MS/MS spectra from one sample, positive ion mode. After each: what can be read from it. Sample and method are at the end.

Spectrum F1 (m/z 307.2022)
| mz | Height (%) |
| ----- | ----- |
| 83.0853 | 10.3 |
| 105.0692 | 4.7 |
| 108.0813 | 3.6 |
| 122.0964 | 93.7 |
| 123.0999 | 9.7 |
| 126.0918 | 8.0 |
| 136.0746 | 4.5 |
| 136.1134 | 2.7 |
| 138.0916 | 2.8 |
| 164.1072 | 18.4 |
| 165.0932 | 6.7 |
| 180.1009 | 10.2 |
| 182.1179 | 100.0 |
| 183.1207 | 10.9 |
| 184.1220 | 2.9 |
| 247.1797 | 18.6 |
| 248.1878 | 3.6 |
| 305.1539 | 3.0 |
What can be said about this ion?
Ion formula probably C17H27N2O3+. Eluted at 5.0 min.
Peak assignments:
  247.1797 C15H23N2O+
  182.1179 C10H16NO2+
  164.1072 C10H14NO+
  126.0918 C7H12NO+
  122.0964 C8H12N+
  105.0692 C8H9+
  83.0853 C6H11+

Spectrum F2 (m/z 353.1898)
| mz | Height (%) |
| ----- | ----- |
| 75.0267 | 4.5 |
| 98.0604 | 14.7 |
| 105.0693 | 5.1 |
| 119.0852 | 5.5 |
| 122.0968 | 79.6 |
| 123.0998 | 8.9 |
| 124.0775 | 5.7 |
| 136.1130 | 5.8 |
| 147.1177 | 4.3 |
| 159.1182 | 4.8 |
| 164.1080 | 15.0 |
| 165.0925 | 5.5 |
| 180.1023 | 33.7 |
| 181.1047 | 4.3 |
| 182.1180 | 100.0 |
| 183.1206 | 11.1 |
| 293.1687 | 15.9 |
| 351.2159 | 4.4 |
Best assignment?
Candidate ion formulas, none certain: C18H29N2O3S+ 0.35. Mass differences fit C2H4O2 to 293.1687. Low-mass fragments fit 165.0925 C10H13O2+, 164.1080 C10H14NO+, 136.1130 C9H14N+, 122.0968 C8H12N+, 119.0852 C9H11+. Eluted at 5.0 min.

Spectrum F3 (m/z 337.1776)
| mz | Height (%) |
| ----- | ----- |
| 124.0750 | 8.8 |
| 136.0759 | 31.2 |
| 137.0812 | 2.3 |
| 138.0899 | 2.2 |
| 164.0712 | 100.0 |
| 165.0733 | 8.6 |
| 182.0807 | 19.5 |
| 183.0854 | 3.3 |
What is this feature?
Ion formula probably C17H25N2O5+. Eluted at 4.2 min.
Peak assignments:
  182.0807 C9H12NO3+
  164.0712 C9H10NO2+
  136.0759 C8H10NO+
  124.0750 C7H10NO+

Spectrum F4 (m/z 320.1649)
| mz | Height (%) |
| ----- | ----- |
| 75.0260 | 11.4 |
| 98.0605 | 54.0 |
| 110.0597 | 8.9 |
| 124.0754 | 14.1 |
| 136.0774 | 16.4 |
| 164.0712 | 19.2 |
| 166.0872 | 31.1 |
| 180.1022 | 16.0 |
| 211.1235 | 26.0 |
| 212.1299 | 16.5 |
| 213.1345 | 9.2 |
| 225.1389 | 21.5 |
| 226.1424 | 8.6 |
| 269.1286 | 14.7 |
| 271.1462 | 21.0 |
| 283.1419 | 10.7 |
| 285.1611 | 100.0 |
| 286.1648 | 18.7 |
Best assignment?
Unassigned. Eluted at 4.6 min.

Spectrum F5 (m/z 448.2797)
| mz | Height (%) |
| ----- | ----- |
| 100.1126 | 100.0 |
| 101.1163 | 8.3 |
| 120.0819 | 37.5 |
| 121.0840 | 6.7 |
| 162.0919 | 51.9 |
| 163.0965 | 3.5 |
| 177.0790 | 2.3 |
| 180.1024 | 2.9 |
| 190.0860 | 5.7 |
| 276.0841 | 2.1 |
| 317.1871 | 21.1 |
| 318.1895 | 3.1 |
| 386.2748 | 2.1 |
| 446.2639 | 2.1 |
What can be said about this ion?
C24H38N3O5+; most likely C24H37N3O5 as [M+H]+. No structure assigned. Likely class: Carboxylic acids and derivatives. This ion alone may not settle the call. Eluted at 5.4 min.
Peak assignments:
  317.1871 C18H25N2O3+
  190.0860 C11H12NO2+
  162.0919 C10H12NO+
  120.0819 C8H10N+
  100.1126 C6H14N+

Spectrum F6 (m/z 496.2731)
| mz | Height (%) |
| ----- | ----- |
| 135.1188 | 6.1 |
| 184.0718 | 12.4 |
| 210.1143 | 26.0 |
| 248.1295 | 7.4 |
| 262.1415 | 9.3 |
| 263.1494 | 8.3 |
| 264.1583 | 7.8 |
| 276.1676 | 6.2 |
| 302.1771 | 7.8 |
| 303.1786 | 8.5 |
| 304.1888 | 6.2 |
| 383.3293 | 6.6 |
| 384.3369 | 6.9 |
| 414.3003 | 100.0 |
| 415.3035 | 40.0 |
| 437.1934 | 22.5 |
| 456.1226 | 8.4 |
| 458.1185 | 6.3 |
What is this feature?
No confident match or formula. Eluted at 6.3 min.

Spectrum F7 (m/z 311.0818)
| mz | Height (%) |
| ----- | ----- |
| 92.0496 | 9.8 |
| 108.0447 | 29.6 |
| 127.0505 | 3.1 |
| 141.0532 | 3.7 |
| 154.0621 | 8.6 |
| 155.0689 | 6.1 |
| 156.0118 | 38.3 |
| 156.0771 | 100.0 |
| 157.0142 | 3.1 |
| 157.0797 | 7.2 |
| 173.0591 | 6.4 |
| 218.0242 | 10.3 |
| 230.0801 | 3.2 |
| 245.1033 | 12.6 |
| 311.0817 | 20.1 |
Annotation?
Likely Sulfadimethoxine, COc1cc(NS(=O)(=O)c2ccc(N)cc2)nc(OC)n1 (C12H14N4O4S, [M+H]+). Likely class: Benzene and substituted derivatives. Eluted at 4.6 min.
Possible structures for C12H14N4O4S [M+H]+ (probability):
  Sulfadimethoxine, COc1cc(NS(=O)(=O)c2ccc(N)cc2)nc(OC)n1, p=0.79
  sulphamoprine, COc1cc(OC)nc(NS(=O)(=O)c2ccc(N)cc2)n1, p=0.09
  Sulfadoxine, COc1ncnc(NS(=O)(=O)c2ccc(N)cc2)c1OC, p=0.05
  none of these, p=0.07
Peak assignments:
  311.0817 C12H15N4O4S+ (precursor)
  245.1033 C12H13N4O2+
  218.0242 C6H8N3O4S+
  156.0771 C6H10N3O2+
  156.0118 C6H6NO2S+
  154.0621 C6H8N3O2+
  108.0447 C6H6NO+
  92.0496 C6H6N+

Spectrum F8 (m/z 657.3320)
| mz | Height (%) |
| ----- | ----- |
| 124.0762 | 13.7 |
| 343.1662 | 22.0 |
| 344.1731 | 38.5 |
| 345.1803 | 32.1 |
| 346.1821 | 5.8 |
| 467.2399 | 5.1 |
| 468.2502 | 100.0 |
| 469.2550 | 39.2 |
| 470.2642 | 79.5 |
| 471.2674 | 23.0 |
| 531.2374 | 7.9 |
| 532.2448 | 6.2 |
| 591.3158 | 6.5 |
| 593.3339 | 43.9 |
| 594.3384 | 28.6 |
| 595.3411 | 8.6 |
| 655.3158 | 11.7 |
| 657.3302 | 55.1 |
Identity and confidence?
Candidate ion formulas, none certain: C40H46N2NaO5+ 0.27. Eluted at 4.3 min.

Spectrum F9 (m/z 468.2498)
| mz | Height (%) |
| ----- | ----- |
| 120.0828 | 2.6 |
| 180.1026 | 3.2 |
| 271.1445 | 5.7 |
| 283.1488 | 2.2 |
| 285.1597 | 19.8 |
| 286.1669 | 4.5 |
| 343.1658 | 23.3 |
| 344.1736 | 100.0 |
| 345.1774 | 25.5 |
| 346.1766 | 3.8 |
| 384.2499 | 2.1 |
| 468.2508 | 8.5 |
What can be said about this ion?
Ion formula probably C26H34N3O5+. Possibly formed in the source. Eluted at 4.4 min.
Peak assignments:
  468.2508 C26H34N3O5+ (precursor)
  344.1736 C19H24N2O4+•
  343.1658 C19H23N2O4+
  286.1669 C14H24NO5+
  285.1597 C17H21N2O2+
  271.1445 C16H19N2O2+

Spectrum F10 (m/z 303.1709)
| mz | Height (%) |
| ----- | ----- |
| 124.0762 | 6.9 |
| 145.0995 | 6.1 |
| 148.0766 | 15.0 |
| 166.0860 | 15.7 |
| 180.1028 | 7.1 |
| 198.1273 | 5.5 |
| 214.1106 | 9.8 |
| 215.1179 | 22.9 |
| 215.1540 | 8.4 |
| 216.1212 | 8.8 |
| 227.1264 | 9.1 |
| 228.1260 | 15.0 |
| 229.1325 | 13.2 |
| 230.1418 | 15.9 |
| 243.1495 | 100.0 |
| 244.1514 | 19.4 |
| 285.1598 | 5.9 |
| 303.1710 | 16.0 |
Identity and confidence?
[M+H]+ of C17H22N2O3; a weak lead is CCC1=C(C)C(=O)NC1=Cc1[nH]c(C)c(CCC(=O)O)c1C or something close to it. Likely class: Tetrapyrroles and derivatives. Eluted at 5.4 min.
Possible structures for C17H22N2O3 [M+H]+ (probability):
  CCC1=C(C)C(=O)NC1=Cc1[nH]c(C)c(CCC(=O)O)c1C, p=0.20
  CCC1=C(CC)C(=Cc2[nH]cc(CCC(=O)O)c2C)NC1=O, p=0.04
  CCC1=C(C)C(=O)NC1=Cc1cc(C)c(CCCC(=O)O)[nH]1, p=0.03
  none of these, p=0.73
Peak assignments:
  303.1710 C17H23N2O3+ (precursor)
  285.1598 C17H21N2O2+
  243.1495 C15H19N2O+
  230.1418 C14H18N2O+•
  228.1260 C14H16N2O+•
  215.1540 C14H19N2+
  215.1179 C13H15N2O+
  198.1273 C14H16N+
  180.1028 C10H14NO2+
  166.0860 C9H12NO2+
  148.0766 C9H10NO+
  124.0762 C7H10NO+

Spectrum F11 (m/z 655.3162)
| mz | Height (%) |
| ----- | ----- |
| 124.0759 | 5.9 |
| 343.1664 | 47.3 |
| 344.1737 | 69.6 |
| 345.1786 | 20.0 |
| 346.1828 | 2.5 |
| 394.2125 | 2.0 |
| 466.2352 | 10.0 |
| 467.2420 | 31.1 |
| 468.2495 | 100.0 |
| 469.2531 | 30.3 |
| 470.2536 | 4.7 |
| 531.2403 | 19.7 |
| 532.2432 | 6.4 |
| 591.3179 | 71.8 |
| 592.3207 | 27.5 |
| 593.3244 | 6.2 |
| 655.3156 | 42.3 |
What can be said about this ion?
Ion formula probably C34H47N4O7S+. Eluted at 4.1 min.
Peak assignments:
  655.3156 C34H47N4O7S+ (precursor)
  591.3179 C33H43N4O6+
  468.2495 C26H34N3O5+
  344.1737 C13H30NO7S+
  124.0759 C7H10NO+

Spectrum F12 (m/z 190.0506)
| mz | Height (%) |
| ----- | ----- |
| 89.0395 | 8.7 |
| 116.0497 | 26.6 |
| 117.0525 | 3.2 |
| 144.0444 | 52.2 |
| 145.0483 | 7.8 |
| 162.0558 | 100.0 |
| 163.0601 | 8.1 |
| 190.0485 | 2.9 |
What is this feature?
Tentatively Kynurenic acid, O=C(O)c1cc(=O)c2ccccc2[nH]1 (C10H7NO3, [M+H]+). Likely class: Quinolines and derivatives. Eluted at 3.1 min.
Possible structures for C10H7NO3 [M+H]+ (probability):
  Kynurenic acid, O=C(O)c1cc(=O)c2ccccc2[nH]1, p=0.53
  8-hydroxy-2-quinolinecarboxylic acid, O=C(O)c1ccc2cccc(O)c2n1, p=0.05
  none of these, p=0.42
Peak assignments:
  190.0485 C10H8NO3+ (precursor)
  162.0558 C9H8NO2+
  144.0444 C9H6NO+
  116.0497 C8H6N+
  89.0395 C7H5+

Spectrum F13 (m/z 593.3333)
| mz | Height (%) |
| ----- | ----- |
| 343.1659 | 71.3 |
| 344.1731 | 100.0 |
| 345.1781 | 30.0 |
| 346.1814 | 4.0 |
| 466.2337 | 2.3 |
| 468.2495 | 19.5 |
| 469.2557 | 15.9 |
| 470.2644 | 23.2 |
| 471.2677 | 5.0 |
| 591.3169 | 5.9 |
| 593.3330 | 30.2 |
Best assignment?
C33H45N4O6+; most likely C33H44N4O6 as [M+H]+. No structure assigned. Likely class: Tetrapyrroles and derivatives. Eluted at 4.6 min.
Possible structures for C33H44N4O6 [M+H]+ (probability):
  CCC1=C(C)C(=O)NC1CC1=NC(=Cc2[nH]c(CC3NC(=O)C(CC)C3C)c(C)c2CCC(=O)O)C(CCC(=O)O)=C1C (in silico), p=0.12
  CCC=C(C)C(Cc1[nH]c(C=C2N=C(CC3NC(=O)C(C)=C3CC)C(C)=C2CCC(=O)O)c(CCC(=O)O)c1C)NC=O, p=0.04
  none of these, p=0.84
Peak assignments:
  593.3330 C33H45N4O6+ (precursor)
  470.2644 C26H36N3O5+
  469.2557 C26H35N3O5+•
  468.2495 C26H34N3O5+
  344.1731 C19H24N2O4+•
  343.1659 C19H23N2O4+

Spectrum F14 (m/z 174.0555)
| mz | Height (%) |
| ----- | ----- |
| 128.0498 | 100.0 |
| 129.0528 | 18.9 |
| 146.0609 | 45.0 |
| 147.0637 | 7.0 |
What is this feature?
Tentatively 2-quinolinecarboxylic acid, O=C(O)c1ccc2ccccc2n1 (C10H7NO2, [M+H]+). Eluted at 3.0 min.
Possible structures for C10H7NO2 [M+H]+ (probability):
  2-quinolinecarboxylic acid, O=C(O)c1ccc2ccccc2n1, p=0.64
  none of these, p=0.36
Peak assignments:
  146.0609 C9H8NO+
  128.0498 C9H6N+

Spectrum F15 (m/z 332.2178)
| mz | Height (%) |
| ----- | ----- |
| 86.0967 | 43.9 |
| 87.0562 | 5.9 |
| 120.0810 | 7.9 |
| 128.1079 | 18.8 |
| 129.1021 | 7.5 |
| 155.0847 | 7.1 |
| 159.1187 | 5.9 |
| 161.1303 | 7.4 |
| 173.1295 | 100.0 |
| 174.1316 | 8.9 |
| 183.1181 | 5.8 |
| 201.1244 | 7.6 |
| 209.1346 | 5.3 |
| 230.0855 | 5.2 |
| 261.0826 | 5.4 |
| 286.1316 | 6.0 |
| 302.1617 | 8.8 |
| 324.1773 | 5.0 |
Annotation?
C15H30N3O5+; most likely C15H29N3O5 as [M+H]+. No structure assigned. Eluted at 3.7 min.
Possible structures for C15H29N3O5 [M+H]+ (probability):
  Ser-Leu-Leu, CC(C)CC(NC(=O)C(CC(C)C)NC(=O)C(N)CO)C(=O)O, p=0.08
  Ser-Leu-Ile, CCC(C)C(NC(=O)C(CC(C)C)NC(=O)C(N)CO)C(=O)O, p=0.05
  Ser-Ile-Ile, CCC(C)C(NC(=O)C(NC(=O)C(N)CO)C(C)CC)C(=O)O, p=0.05
  Ser-Ile-Leu, CCC(C)C(NC(=O)C(N)CO)C(=O)NC(CC(C)C)C(=O)O, p=0.04
  none of these, p=0.78
Peak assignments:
  201.1244 C9H17N2O3+
  183.1181 C14H15+
  173.1295 C8H17N2O2+
  129.1021 C6H13N2O+
  128.1079 C7H14NO+
  120.0810 C8H10N+
  87.0562 C3H7N2O+
  86.0967 C5H12N+

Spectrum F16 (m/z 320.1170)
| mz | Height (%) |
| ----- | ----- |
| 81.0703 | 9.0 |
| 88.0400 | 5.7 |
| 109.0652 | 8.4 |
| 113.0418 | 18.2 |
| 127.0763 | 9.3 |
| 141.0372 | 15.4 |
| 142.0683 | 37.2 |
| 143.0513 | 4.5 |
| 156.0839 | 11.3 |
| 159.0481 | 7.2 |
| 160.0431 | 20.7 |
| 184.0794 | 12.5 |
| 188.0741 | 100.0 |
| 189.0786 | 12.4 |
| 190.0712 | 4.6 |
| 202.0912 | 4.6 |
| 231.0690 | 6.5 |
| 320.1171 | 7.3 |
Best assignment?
C13H22NO6S+; most likely C13H21NO6S as [M+H]+. No structure assigned. Eluted at 3.6 min.
Peak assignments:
  320.1171 C13H22NO6S+ (precursor)
  231.0690 C10H15O4S+
  202.0912 C9H16NO2S+
  190.0712 C7H12NO5+
  188.0741 C8H14NO2S+
  184.0794 C9H14NOS+
  160.0431 C6H10NO2S+
  159.0481 C7H11O2S+
  156.0839 C8H14NS+
  142.0683 C7H12NS+
  141.0372 C7H9OS+
  127.0763 C7H11O2+
  113.0418 C6H9S+
  109.0652 C7H9O+
  88.0400 C3H6NO2+
  81.0703 C6H9+

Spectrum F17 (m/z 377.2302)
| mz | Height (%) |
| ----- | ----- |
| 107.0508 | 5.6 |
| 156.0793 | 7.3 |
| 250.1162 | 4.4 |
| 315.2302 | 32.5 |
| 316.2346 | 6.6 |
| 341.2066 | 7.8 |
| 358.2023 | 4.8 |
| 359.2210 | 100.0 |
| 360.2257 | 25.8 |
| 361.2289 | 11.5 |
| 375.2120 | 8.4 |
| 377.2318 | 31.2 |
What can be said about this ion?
Tentatively dinoprost, CCCCCC(O)C=CC1C(O)CC(O)C1CC=CCCCC(=O)O (C20H34O5, [M+Na]+). Likely class: Fatty Acyls. Eluted at 5.1 min.
Possible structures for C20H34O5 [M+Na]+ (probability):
  dinoprost, CCCCCC(O)C=CC1C(O)CC(O)C1CC=CCCCC(=O)O, p=0.65
  5-F2c-IsoP, CCCCCC=CCC1C(O)CC(O)C1C=CC(O)CCCC(=O)O, p=0.05
  CCCCCC1C(=O)CC(O)C1C=CC(O)CCCCCCC(=O)O, p=0.04
  CCC(O)C=CC1C(O)CC(O)C1CC=CCCCCCCC(=O)O, p=0.04
  none of these, p=0.22
Peak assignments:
  377.2318 C20H34NaO5+ (precursor)
  359.2210 C20H32NaO4+
  315.2302 C19H32NaO2+

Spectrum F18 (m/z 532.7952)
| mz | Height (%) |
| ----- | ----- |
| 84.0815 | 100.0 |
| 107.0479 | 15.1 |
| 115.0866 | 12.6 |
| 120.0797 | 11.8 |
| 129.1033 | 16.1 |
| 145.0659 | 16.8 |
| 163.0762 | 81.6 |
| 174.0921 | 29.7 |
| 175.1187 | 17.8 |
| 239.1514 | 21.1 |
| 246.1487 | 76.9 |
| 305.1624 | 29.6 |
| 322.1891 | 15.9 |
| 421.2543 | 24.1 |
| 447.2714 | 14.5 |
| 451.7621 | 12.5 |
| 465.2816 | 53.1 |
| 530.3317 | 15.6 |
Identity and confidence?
Low-mass fragments fit 129.1033 C6H13N2O+, 115.0866 C5H11N2O+, 84.0815 C5H10N+. Eluted at 4.9 min.

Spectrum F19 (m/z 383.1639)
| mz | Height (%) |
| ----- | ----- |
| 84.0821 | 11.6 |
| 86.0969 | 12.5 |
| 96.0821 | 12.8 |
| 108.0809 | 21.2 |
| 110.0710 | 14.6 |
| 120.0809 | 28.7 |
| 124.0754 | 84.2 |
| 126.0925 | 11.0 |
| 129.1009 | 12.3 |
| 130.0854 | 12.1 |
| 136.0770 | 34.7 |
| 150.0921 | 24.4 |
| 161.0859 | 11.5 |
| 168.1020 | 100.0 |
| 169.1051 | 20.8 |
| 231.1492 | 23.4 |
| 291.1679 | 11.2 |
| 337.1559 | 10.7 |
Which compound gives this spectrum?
Low-mass fragments fit 150.0921 C9H12NO+, 136.0770 C8H10NO+, 126.0925 C7H12NO+, 120.0809 C8H10N+, 110.0710 C5H8N3+, 108.0809 C7H10N+, 86.0969 C5H12N+. Eluted at 3.7 min.

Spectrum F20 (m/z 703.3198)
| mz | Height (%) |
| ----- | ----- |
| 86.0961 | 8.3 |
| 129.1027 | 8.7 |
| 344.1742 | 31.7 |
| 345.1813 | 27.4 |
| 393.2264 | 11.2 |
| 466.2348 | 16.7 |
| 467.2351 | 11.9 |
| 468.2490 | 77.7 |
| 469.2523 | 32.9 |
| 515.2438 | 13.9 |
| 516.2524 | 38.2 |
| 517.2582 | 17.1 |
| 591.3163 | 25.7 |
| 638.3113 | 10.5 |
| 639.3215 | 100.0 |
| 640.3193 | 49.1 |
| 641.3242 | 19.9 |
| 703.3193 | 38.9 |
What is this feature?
Low-mass fragments fit 86.0961 C5H12N+. Eluted at 4.3 min.

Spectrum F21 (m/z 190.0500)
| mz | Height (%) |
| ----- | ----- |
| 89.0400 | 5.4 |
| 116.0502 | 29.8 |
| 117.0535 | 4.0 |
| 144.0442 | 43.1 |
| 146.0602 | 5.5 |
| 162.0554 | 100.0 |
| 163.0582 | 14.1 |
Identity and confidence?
Tentatively Kynurenic acid, O=C(O)c1cc(=O)c2ccccc2[nH]1 (C10H7NO3, [M+H]+). Likely class: Quinolines and derivatives. Eluted at 3.1 min.
Possible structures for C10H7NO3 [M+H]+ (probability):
  Kynurenic acid, O=C(O)c1cc(=O)c2ccccc2[nH]1, p=0.53
  8-hydroxy-2-quinolinecarboxylic acid, O=C(O)c1ccc2cccc(O)c2n1, p=0.05
  none of these, p=0.42
Peak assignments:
  162.0554 C9H8NO2+
  146.0602 C9H8NO+
  144.0442 C9H6NO+
  116.0502 C8H6N+

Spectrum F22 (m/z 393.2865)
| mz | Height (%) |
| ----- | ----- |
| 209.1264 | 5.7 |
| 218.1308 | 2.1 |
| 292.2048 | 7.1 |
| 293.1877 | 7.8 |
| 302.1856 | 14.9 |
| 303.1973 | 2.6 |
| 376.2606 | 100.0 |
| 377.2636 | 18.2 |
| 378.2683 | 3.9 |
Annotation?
Tentatively CC(C)(C)C(=O)Nc1cc(NC(=O)C(C)(C)C)cc(NC(=O)C(C)(C)C)c1 (C21H33N3O3, [M+NH4]+). Likely class: Benzene and substituted derivatives. Eluted at 6.2 min.
Possible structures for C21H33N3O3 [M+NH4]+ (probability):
  CC(C)(C)C(=O)Nc1cc(NC(=O)C(C)(C)C)cc(NC(=O)C(C)(C)C)c1, p=0.67
  N-[3,5-bis(2-methylbutanoylamino)phenyl]-2-methylbutanamide, CCC(C)C(=O)Nc1cc(NC(=O)C(C)CC)cc(NC(=O)C(C)CC)c1, p=0.05
  none of these, p=0.28
Peak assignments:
  376.2606 C21H34N3O3+
  293.1877 C16H25N2O3+

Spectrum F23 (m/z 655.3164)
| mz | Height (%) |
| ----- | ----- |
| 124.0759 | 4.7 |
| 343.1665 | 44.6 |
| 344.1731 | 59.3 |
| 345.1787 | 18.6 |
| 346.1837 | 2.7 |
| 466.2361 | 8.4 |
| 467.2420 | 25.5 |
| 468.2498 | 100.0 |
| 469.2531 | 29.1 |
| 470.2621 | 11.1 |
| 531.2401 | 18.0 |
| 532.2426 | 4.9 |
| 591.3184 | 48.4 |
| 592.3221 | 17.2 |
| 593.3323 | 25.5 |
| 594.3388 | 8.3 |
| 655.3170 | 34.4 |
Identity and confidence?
Ion formula probably C34H47N4O7S+. Eluted at 4.2 min.
Peak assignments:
  655.3170 C34H47N4O7S+ (precursor)
  593.3323 C33H45N4O6+
  591.3184 C33H43N4O6+
  468.2498 C26H34N3O5+
  124.0759 C7H10NO+

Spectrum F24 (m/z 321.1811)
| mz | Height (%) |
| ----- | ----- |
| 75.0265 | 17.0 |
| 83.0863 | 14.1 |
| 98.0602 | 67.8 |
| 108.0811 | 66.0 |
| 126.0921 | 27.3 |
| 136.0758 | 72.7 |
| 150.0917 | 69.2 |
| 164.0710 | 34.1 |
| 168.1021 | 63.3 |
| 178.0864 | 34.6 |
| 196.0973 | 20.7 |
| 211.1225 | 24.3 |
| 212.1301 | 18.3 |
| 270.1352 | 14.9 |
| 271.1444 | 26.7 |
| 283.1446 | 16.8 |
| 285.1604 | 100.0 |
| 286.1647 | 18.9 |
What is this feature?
C17H25N2O4+; most likely C17H24N2O4 as [M+H]+. No structure assigned. Eluted at 4.6 min.
Peak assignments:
  285.1604 C17H21N2O2+
  271.1444 C16H19N2O2+
  212.1301 C11H18NO3+
  211.1225 C14H15N2+
  196.0973 C10H14NO3+
  178.0864 C10H12NO2+
  168.1021 C9H14NO2+
  164.0710 C9H10NO2+
  150.0917 C9H12NO+
  136.0758 C8H10NO+
  126.0921 C7H12NO+
  108.0811 C7H10N+
  98.0602 C5H8NO+
  83.0863 C6H11+

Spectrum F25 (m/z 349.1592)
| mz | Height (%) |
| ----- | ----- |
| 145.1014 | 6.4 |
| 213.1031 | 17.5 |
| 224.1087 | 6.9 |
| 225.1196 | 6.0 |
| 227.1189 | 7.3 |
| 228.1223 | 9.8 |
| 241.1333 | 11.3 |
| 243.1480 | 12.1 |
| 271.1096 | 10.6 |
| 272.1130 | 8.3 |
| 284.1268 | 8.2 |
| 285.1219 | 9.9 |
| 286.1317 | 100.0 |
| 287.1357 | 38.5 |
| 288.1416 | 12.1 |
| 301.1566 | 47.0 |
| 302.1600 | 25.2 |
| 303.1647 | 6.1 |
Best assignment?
Candidate ion formulas, none certain: C18H25N2O3S+ 0.30. Mass differences fit CH4S to 301.1566. Low-mass fragments fit 145.1014 C11H13+. Eluted at 5.5 min.

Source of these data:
Source: Kyphosus
Acquired on: maXis
Sample: method: polar C18, ESI positive, DDA, maXis HD; gut section: hindgut 2; material: gut digesta; extract: 50% MeOH/H2O
Data set: Fishgut Samples from Kona June 2019
MassIVE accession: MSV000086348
